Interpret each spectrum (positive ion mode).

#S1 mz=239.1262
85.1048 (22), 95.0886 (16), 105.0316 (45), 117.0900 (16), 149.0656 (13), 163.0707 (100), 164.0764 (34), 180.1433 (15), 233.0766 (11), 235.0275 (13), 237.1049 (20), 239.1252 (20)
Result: The ion is C13H19O4+. This scan alone may not settle the call. Much of the strong signal is not assigned to this ion. RT = 5.8 min

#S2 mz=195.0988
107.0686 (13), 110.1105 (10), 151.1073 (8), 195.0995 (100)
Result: Ion formula probably C11H15O3+. May be an in-source fragment. Estimated probability 0.51. RT = 5.8 min.
Assigned peaks: 107.0686: C4H11O3+ (loss of C7H4); 195.0995: C11H15O3+ (precursor)

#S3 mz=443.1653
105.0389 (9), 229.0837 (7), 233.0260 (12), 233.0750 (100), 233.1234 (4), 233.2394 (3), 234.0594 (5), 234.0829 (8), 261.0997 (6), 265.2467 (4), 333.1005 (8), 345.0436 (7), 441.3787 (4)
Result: Ion formula probably C22H28NaO8+. This scan alone may not settle the call. Much of the strong signal is not assigned to this ion. RT = 5.8 min

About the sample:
Instrument: maXis
Run details: run type: blank; method: reverse phase C18, positive ESI, maXis II
Title: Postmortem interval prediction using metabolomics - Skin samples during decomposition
